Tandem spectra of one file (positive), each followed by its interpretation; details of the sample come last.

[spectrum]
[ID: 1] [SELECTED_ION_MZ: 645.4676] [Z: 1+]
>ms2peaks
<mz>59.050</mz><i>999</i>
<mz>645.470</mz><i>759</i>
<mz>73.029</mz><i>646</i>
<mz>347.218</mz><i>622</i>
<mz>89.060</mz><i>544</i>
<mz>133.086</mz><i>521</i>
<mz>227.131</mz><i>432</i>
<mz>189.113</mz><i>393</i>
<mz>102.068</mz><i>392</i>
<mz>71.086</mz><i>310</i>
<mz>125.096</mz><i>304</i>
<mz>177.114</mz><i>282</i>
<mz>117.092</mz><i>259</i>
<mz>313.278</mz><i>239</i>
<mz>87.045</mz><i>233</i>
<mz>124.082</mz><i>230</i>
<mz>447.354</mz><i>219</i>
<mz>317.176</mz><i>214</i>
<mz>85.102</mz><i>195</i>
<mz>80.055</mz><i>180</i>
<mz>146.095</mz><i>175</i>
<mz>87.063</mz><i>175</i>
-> Fragments with one fitting formula: 117.092 C6H13O2+, 89.060 C4H9O2+, 87.045 C4H7O2+, 85.102 C6H13+, 73.029 C3H5O2+, 71.086 C5H11+, 59.050 C3H7O+. tR 5.9 min.

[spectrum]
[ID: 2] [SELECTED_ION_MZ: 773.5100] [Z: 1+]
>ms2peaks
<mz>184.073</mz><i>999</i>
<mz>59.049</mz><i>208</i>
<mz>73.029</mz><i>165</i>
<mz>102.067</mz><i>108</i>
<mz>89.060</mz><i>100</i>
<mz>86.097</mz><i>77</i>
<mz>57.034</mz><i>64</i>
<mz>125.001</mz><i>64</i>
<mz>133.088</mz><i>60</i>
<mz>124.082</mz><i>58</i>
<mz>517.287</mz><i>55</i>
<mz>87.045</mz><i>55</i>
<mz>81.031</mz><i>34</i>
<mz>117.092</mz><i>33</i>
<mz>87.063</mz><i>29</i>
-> Fragments with one fitting formula: 89.060 C4H9O2+, 87.045 C4H7O2+, 86.097 C5H12N+, 73.029 C3H5O2+, 59.049 C3H7O+, 57.034 C3H5O+. tR 5.9 min.

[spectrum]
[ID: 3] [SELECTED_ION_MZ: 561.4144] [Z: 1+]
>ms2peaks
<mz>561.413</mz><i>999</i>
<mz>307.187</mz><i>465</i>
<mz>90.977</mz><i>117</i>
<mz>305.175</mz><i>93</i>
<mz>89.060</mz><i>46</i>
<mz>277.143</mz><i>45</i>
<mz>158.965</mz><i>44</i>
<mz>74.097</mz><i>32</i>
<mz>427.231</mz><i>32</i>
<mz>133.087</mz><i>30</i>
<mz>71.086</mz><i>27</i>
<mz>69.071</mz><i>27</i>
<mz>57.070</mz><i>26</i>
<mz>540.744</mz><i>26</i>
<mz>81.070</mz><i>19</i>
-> Fragments with one fitting formula: 89.060 C4H9O2+, 74.097 C4H12N+, 71.086 C5H11+, 69.071 C5H9+, 57.070 C4H9+. tR 6.0 min.

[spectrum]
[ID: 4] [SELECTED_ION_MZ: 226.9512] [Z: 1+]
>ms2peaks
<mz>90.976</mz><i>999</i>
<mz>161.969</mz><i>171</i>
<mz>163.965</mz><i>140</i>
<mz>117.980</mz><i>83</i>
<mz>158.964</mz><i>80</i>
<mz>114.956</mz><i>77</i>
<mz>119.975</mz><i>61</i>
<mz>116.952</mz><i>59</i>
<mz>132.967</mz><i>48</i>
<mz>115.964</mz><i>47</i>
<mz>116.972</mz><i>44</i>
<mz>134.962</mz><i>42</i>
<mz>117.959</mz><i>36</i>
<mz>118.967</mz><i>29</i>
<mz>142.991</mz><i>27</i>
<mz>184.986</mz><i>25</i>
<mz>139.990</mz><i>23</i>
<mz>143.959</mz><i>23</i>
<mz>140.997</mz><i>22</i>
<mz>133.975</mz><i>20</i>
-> Reads as inorganic or metal-containing ion. tR 6.0 min.

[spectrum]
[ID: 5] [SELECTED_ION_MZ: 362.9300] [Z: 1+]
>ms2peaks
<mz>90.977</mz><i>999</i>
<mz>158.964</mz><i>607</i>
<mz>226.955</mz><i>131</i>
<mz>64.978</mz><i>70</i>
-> Reads as salt cluster ion (C2H9O10SNa6+). tR 6.0 min.

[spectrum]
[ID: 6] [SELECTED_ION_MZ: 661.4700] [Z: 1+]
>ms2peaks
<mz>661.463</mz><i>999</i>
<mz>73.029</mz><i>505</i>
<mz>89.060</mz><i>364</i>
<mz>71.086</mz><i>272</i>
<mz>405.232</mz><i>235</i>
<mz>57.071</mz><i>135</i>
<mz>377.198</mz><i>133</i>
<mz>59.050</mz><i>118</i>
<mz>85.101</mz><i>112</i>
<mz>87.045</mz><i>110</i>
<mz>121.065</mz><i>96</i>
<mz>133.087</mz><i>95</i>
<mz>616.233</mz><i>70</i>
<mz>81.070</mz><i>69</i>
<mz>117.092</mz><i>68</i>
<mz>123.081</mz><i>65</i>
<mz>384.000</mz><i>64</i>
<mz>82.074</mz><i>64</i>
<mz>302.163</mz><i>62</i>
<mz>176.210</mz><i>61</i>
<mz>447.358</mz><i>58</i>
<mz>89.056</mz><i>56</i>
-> Fragments with one fitting formula: 117.092 C6H13O2+, 89.060 C4H9O2+, 87.045 C4H7O2+, 85.101 C6H13+, 81.070 C6H9+, 73.029 C3H5O2+, 71.086 C5H11+, 59.050 C3H7O+, 57.071 C4H9+. tR 6.0 min.

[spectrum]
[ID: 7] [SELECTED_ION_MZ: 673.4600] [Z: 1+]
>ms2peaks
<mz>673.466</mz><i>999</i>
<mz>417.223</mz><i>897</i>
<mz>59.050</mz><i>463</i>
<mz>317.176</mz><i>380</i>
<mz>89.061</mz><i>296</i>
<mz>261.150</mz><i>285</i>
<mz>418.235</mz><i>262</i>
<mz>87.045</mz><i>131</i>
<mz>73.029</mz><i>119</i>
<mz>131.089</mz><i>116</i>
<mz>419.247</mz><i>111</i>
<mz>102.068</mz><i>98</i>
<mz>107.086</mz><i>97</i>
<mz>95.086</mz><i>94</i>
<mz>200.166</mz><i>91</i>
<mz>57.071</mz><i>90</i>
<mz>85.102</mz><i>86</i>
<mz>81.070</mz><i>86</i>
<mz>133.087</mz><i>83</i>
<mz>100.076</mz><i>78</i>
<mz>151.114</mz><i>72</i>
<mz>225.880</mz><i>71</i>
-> Fragments with one fitting formula: 107.086 C8H11+, 100.076 C5H10NO+, 95.086 C7H11+, 89.061 C4H9O2+, 87.045 C4H7O2+, 85.102 C6H13+, 81.070 C6H9+, 73.029 C3H5O2+, 59.050 C3H7O+, 57.071 C4H9+. tR 6.0 min.

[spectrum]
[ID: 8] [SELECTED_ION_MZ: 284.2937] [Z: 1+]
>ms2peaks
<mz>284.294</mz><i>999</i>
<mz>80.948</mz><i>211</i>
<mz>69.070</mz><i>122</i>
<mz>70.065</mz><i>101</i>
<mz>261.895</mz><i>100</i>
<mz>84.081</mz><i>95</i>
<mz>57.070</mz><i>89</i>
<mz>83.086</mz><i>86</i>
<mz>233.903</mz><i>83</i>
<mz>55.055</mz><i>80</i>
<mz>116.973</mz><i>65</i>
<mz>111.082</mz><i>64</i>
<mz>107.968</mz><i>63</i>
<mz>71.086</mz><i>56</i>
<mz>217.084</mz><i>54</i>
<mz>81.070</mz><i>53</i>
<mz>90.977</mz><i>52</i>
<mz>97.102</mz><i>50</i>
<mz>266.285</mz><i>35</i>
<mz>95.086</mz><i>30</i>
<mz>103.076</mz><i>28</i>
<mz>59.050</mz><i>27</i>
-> Likely formula C18H37NO ([M+H]+, ion C18H38NO+). tR 6.0 min.
Assigned peaks: 55.055 = C4H7+ | 57.070 = C4H9+ | 59.050 = C3H7O+ | 69.070 = C5H9+ | 70.065 = C4H8N+ | 71.086 = C5H11+ | 81.070 = C6H9+ | 83.086 = C6H11+ | 84.081 = C5H10N+ | 95.086 = C7H11+ | 97.102 = C7H13+ | 266.285 = C18H36N+ | 284.294 = C18H38NO+ (precursor)

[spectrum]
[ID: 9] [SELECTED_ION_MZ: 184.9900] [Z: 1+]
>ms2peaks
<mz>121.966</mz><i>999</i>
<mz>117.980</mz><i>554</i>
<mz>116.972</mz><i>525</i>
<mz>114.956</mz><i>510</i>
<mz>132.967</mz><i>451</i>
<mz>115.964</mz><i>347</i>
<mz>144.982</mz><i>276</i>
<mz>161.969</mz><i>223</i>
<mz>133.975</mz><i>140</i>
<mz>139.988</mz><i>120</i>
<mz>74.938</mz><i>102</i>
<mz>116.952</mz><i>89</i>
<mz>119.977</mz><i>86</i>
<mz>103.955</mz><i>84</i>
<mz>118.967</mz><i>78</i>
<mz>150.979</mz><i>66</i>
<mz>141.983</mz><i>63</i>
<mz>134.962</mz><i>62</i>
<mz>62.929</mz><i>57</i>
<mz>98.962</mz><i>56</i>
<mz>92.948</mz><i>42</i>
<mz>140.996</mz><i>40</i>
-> Reads as inorganic or metal-containing ion. tR 6.0 min.

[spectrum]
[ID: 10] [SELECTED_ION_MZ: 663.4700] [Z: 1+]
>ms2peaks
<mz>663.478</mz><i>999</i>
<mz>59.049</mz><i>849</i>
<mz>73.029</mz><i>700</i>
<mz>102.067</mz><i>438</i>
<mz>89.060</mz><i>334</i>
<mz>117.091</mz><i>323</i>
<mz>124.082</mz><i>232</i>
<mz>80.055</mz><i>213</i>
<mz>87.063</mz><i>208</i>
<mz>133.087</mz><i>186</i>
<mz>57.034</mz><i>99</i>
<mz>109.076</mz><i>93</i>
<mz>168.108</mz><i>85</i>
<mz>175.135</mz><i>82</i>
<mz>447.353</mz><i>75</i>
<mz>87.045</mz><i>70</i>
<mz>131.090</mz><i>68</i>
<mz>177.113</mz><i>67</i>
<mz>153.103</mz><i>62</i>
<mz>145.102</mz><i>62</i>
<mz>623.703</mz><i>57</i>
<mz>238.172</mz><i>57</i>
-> Fragments with one fitting formula: 145.102 C11H13+, 109.076 C6H9N2+, 89.060 C4H9O2+, 87.045 C4H7O2+, 73.029 C3H5O2+, 59.049 C3H7O+, 57.034 C3H5O+. tR 6.0 min.

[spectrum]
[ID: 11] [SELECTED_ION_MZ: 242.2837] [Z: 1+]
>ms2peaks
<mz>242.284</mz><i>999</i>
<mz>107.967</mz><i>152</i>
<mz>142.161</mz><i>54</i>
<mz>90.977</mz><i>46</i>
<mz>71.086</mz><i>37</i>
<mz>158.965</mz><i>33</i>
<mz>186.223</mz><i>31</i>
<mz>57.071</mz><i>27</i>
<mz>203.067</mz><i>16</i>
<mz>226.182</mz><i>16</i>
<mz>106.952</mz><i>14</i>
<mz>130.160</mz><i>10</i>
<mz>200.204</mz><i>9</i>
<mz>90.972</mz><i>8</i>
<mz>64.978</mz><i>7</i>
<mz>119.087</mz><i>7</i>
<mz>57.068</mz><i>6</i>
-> Ion formula C16H36N+; adduct and structure open. This scan alone may not settle the call. tR 6.0 min.

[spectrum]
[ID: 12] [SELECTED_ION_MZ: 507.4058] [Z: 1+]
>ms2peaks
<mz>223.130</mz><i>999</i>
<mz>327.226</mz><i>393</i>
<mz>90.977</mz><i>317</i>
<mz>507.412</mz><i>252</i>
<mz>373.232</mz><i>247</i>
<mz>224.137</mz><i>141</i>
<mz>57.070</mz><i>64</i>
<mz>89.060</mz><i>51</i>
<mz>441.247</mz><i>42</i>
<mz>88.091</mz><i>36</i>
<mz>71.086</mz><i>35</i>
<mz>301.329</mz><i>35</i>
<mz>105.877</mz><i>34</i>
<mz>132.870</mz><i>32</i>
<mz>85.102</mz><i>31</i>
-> Fragments with one fitting formula: 89.060 C4H9O2+, 57.070 C4H9+. tR 6.0 min.

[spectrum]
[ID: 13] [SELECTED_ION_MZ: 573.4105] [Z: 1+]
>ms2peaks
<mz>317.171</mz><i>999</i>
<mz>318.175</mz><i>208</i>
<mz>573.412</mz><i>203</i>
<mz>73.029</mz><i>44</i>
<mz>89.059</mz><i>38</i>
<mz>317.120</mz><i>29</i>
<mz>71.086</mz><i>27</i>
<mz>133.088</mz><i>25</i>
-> Likely formula C33H58O6 ([M+Na]+, ion C33H58NaO6+). tR 6.0 min.
Assigned peaks: 73.029 = C3H5O2+ | 317.171 = C17H26NaO4+ | 573.412 = C33H58NaO6+ (precursor)

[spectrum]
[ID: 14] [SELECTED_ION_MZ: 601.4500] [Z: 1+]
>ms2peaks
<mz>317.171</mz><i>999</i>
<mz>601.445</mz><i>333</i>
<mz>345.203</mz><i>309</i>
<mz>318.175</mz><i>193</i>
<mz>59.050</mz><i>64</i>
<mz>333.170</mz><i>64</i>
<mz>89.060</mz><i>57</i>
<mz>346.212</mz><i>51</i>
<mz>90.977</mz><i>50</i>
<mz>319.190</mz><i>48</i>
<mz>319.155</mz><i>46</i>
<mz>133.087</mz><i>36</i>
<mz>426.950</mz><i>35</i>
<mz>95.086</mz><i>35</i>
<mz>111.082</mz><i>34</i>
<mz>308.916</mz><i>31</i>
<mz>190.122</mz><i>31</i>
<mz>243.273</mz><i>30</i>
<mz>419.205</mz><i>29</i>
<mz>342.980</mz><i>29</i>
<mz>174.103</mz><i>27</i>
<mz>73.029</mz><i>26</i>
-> Fragments with one fitting formula: 89.060 C4H9O2+, 59.050 C3H7O+. tR 6.1 min.

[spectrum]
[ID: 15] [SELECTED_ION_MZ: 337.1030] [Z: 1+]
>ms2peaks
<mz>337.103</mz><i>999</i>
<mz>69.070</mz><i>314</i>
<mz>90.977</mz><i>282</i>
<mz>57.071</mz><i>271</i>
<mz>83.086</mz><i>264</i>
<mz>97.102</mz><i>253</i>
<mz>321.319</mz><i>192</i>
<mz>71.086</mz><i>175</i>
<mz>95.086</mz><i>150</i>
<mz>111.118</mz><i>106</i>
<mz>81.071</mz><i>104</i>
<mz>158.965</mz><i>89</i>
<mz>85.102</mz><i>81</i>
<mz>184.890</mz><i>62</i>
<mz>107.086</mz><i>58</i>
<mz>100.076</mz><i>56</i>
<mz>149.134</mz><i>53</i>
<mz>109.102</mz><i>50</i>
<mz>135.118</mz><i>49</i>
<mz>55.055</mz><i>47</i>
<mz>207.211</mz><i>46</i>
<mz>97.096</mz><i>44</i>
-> Tentative composition C18H18NaO5+. tR 6.1 min.
Assigned peaks: 55.055 = C4H7+ | 57.071 = C4H9+ | 69.070 = C5H9+ | 71.086 = C5H11+ | 81.071 = C6H9+ | 83.086 = C6H11+ | 85.102 = C6H13+ | 95.086 = C7H11+ | 97.102 = C7H13+ | 107.086 = C8H11+ | 109.102 = C8H13+ | 135.118 = C10H15+ | 337.103 = C18H18NaO5+ (precursor)

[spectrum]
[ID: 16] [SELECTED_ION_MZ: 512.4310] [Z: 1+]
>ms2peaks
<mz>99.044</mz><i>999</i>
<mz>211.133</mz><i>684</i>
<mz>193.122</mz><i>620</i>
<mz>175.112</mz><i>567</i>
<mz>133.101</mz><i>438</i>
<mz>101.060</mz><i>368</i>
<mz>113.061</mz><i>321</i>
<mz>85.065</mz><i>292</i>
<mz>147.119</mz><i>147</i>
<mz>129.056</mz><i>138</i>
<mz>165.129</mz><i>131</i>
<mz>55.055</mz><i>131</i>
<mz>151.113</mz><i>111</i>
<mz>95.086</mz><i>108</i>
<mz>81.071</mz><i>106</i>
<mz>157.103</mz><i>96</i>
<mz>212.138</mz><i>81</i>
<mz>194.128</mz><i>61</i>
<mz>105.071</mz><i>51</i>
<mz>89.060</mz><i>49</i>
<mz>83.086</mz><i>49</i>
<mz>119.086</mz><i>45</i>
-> Likely formula C30H54O5 ([M+NH4]+, ion C30H58NO5+). tR 6.1 min.
Assigned peaks: 55.055 = C4H7+ | 81.071 = C6H9+ | 83.086 = C6H11+ | 85.065 = C5H9O+ | 95.086 = C7H11+ | 99.044 = C5H7O2+ | 101.060 = C5H9O2+ | 105.071 = C8H9+ | 113.061 = C6H9O2+ | 119.086 = C9H11+ | 129.056 = C6H9O3+ | 133.101 = C10H13+ | 175.112 = C12H15O+ | 193.122 = C12H17O2+ | 211.133 = C12H19O3+

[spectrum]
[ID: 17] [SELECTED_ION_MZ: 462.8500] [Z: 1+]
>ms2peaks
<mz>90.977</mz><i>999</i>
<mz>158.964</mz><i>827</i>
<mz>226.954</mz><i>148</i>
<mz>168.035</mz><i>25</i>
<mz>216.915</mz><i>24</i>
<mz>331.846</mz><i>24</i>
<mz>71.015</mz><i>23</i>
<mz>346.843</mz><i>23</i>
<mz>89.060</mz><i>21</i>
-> Reads as salt cluster ion (C4H8O10Cl2Na6K+). tR 6.1 min.

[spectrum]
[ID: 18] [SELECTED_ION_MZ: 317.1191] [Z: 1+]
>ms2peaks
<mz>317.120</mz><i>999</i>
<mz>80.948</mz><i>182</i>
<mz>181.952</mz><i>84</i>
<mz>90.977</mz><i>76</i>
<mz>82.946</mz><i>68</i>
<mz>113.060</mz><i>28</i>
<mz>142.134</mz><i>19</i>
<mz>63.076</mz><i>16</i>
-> Tentative composition C12H22NaO8+. This ion alone may not settle the call. tR 6.1 min.

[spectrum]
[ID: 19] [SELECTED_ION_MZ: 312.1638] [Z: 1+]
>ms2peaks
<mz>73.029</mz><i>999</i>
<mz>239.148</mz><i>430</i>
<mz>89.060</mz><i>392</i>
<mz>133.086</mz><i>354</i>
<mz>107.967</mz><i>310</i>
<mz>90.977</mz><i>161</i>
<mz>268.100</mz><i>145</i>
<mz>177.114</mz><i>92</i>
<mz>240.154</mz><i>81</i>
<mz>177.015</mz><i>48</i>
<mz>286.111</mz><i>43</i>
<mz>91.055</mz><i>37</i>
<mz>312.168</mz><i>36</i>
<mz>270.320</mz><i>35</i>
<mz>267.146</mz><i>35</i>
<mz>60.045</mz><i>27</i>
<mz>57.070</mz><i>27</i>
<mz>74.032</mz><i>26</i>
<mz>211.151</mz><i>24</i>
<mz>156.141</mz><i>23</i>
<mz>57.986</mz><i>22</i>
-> Likely formula C12H22O8 ([M+NH4]+, ion C12H26NO8+). tR 6.1 min.
Possible structures for C12H22O8 [M+NH4]+ (probability): O=COCCOCCOCCOCCOCCOC=O (in silico) (16%) | O=C(O)CCOCCOCCOCCOCCC(=O)O (5%) | something else (79%)
Assigned peaks: 73.029 = C3H5O2+ | 89.060 = C4H9O2+ | 133.086 = C6H13O3+ | 239.148 = C10H23O6+ | 312.168 = C12H26NO8+ (precursor)

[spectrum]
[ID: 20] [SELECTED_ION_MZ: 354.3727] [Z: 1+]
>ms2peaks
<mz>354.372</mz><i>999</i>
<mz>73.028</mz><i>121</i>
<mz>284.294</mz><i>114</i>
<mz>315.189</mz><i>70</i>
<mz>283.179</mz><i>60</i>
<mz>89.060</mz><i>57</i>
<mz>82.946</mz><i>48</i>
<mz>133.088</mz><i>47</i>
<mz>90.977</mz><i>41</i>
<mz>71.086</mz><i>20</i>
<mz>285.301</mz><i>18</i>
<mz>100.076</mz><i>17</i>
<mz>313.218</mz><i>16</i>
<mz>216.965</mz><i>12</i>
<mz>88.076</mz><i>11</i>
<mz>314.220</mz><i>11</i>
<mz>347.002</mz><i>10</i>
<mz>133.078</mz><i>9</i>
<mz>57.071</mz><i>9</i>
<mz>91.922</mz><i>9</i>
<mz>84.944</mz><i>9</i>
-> Tentative composition C23H48NO+. This scan alone may not settle the call. tR 6.1 min.

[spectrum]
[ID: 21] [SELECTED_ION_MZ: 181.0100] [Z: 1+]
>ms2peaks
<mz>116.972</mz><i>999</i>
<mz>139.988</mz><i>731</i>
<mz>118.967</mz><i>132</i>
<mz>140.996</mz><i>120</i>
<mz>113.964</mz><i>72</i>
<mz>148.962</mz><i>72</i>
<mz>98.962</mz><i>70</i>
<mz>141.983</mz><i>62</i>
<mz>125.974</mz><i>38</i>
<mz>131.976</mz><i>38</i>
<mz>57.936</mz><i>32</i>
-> Reads as inorganic or metal-containing ion. This scan alone may not settle the call. tR 6.1 min.

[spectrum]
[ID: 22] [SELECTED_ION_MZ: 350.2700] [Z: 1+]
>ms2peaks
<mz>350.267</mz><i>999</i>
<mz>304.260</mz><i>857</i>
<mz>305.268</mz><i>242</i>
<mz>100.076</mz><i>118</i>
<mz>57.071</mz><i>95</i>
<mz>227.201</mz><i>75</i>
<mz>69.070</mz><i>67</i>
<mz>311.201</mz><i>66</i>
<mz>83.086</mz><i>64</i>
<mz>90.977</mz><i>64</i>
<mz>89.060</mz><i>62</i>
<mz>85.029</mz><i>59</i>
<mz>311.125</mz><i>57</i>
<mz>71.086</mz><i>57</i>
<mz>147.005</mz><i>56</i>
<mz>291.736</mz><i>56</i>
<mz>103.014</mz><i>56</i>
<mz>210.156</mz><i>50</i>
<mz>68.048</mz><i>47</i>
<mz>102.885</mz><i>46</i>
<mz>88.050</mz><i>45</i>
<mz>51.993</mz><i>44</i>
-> Tentative composition C21H36NO3+. This scan alone may not settle the call. tR 6.1 min.

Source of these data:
Sample origin: Homo sapiens
MS platform: Q Exactive
Preparation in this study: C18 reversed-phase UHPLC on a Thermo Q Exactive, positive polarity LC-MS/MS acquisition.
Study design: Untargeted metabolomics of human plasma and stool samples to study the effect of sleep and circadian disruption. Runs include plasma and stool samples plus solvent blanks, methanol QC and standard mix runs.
This injection: material: feces; method: C18 RP-UHPLC, positive mode, Q Exactive
Data set: ONR HumanStudy
Keywords: Sleep
MassIVE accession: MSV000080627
